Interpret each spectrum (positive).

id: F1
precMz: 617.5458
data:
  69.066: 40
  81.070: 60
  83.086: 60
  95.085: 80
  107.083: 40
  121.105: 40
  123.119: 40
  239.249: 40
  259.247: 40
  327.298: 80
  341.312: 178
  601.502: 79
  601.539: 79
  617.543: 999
Low-mass fragments fit 95.085 C7H11+, 83.086 C6H11+, 81.070 C6H9+. RT = 3.3 min

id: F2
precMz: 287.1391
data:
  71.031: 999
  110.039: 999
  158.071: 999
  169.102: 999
Best ion formula, uncertain: C16H19N2O3+. The spectrum may be mixed. RT = 3.3 min

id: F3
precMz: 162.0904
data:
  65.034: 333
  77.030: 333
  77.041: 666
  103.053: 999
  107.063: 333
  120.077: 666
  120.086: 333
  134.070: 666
Best ion formula, uncertain: C10H12NO+. This scan alone may not settle the call. Much of the strong signal is not assigned to this ion. RT = 3.3 min

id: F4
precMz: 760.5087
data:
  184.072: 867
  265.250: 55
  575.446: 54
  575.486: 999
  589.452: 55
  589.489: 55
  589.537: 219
Fragment formulas: 575.486 C33H67O7+, 265.250 C18H33O+, 184.072 C5H15NO4P+. Ion C40H75NO10P+, likely [M+H]+ of C40H74NO10P; structure open. The spectrum may be mixed. RT = 3.3 min

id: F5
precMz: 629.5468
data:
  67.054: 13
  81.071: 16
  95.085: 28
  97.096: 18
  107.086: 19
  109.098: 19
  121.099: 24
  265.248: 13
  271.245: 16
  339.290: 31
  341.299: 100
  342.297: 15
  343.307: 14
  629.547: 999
Low-mass fragments fit 107.086 C8H11+, 95.085 C7H11+, 81.071 C6H9+. RT = 3.3 min

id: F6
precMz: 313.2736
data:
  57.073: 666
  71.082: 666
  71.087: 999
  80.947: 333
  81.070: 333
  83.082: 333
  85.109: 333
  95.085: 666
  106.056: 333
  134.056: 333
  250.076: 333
Fragments: 95.085 C7H11+, 81.070 C6H9+. Best ion formula, uncertain: C19H37O3+. Much of the strong signal is not assigned to this ion. RT = 3.3 min

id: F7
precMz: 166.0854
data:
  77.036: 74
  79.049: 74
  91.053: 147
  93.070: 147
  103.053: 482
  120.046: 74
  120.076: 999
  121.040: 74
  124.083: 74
Precursor loses C2H5NO2 to 91.053. Best ion formula, uncertain: C9H12NO2+. This scan alone may not settle the call. Much of the strong signal is not assigned to this ion. RT = 3.3 min

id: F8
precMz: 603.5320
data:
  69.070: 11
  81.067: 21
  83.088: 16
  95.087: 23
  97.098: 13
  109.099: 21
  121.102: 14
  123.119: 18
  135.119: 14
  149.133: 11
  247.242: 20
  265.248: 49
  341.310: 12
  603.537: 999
Composition C39H71O4+; not identified further. This scan alone may not settle the call. RT = 3.3 min

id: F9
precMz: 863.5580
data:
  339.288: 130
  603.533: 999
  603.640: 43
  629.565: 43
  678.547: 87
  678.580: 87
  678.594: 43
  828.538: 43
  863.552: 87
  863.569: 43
Best ion formula, uncertain: C45H84O13P+. Another ion of the same compound would help confirm this. RT = 3.3 min

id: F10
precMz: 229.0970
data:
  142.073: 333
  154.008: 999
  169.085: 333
Best ion formula, uncertain: C13H13N2O2+. Another ion of the same compound would help confirm this. Much of the strong signal is not assigned to this ion. RT = 3.3 min

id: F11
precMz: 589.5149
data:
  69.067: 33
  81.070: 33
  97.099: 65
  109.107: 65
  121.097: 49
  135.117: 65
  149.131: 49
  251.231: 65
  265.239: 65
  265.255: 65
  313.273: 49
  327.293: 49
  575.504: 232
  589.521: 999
Main product ions: 575.504 C37H67O4+, 313.273 C19H37O3+, 149.131 C11H17+, 135.117 C10H15+. Best ion formula, uncertain: C38H69O4+. RT = 3.3 min

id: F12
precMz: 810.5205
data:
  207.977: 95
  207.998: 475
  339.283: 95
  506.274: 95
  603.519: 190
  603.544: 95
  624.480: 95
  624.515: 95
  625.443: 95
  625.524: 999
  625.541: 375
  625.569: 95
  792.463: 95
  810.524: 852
Tentatively the lipid PS 36:2 (C42H78NO10P, [M+Na]+). Another ion of the same compound would help confirm this. RT = 3.3 min

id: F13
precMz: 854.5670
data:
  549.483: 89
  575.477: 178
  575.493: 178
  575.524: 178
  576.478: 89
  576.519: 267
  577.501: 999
Best ion formula, uncertain: C43H83NO13P+. What was isolated is the M+2 isotope of that ion. RT = 3.3 min

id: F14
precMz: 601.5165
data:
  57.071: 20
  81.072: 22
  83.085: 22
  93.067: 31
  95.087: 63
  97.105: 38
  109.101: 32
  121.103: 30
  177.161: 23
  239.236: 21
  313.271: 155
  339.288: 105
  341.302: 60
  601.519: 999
Ion C39H69O4+, likely [M+H-H2O]+ of C39H70O5; structure open. This scan alone may not settle the call. RT = 3.3 min

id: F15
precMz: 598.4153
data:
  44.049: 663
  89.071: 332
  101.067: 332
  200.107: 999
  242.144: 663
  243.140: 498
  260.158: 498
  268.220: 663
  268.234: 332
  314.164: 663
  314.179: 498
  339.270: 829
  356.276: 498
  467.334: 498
Low-mass fragments fit 89.071 C3H9N2O+, 44.049 C2H6N+. RT = 3.3 min

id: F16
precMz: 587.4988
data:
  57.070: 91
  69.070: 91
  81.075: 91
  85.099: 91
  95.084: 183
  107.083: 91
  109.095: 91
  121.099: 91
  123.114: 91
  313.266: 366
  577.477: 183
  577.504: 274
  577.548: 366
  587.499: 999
Low-mass fragments fit 69.070 C5H9+, 57.070 C4H9+. RT = 3.3 min

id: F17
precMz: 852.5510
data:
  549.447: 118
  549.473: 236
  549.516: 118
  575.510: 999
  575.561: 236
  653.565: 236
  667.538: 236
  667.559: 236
Best ion formula, uncertain: C43H83NO13P+. This scan alone may not settle the call. RT = 3.3 min

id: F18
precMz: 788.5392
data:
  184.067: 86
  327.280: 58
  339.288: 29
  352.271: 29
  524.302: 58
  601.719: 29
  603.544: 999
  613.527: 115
Tentatively the lipid PS 36:2 (C42H78NO10P, [M+H]+). RT = 3.3 min

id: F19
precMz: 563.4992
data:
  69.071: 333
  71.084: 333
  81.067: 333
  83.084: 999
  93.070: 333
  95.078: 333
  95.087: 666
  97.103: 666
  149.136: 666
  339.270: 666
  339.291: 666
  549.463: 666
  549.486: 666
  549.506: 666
Peaks explained: 549.486 C35H65O4+, 339.291 C21H39O3+, 95.087 C7H11+. Best ion formula, uncertain: C36H67O4+. RT = 3.3 min

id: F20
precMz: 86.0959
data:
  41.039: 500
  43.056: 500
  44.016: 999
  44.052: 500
Precursor loses C2H7N to 41.039. Composition C5H12N+; not identified further. This scan alone may not settle the call. Much of the strong signal is not assigned to this ion. RT = 3.3 min

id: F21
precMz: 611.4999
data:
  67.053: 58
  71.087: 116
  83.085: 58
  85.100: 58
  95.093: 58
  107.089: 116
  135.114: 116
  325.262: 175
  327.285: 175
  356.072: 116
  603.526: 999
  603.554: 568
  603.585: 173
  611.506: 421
Low-mass fragments fit 85.100 C6H13+, 83.085 C6H11+. RT = 3.3 min

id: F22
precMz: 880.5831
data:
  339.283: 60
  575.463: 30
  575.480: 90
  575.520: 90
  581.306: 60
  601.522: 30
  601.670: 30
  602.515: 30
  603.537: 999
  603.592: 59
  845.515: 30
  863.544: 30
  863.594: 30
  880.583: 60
Best ion formula, uncertain: C45H87NO13P+. This scan alone may not settle the call. RT = 3.3 min

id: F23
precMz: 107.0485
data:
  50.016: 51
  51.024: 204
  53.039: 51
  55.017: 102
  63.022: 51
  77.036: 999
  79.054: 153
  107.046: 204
Precursor loses CO to 79.054. Peaks explained: 79.054 C6H7+, 55.017 C3H3O+, 51.024 C4H3+. Composition C7H7O+; not identified further. RT = 3.3 min

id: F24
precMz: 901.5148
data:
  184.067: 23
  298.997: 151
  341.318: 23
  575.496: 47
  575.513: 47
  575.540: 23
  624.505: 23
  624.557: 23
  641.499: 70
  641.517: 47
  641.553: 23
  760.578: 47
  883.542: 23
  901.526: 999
Best ion formula, uncertain: C45H83KO13P+. Another ion of the same compound would help confirm this. RT = 3.3 min

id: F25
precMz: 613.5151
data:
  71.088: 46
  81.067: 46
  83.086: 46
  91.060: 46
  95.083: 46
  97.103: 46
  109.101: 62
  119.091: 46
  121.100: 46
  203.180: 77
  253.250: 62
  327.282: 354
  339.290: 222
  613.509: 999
Low-mass fragments fit 109.101 C8H13+, 83.086 C6H11+. RT = 3.3 min

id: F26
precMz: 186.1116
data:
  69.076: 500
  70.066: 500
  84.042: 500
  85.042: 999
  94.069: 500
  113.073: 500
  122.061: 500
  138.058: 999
Best ion formula, uncertain: C9H16NO3+. This scan alone may not settle the call. Much of the strong signal is not assigned to this ion. RT = 3.3 min

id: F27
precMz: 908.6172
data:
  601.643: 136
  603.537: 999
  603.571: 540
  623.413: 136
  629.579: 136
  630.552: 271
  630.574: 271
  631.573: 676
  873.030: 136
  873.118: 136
Peaks explained: 630.552 C37H77NO4P+, 603.571 C40H75O3+, 603.537 C39H71O4+. Best ion formula, uncertain: C47H91NO13P+. The spectrum may be mixed. RT = 3.3 min

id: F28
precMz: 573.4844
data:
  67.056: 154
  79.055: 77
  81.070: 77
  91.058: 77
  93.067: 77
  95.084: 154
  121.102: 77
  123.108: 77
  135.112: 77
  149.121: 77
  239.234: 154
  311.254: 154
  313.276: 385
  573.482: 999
Low-mass fragments fit 135.112 C5H15N2O2+, 121.102 C9H13+, 81.070 C6H9+, 79.055 C6H7+. RT = 3.3 min

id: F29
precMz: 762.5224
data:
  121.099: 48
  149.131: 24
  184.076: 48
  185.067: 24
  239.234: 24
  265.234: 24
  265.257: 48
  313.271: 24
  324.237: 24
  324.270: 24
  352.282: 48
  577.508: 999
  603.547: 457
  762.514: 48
Best ion formula, uncertain: C40H77NO10P+. RT = 3.3 min

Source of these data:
Organism or sample type: Homo sapiens
MS platform: ABI Sciex 6600 TripleTOF
Study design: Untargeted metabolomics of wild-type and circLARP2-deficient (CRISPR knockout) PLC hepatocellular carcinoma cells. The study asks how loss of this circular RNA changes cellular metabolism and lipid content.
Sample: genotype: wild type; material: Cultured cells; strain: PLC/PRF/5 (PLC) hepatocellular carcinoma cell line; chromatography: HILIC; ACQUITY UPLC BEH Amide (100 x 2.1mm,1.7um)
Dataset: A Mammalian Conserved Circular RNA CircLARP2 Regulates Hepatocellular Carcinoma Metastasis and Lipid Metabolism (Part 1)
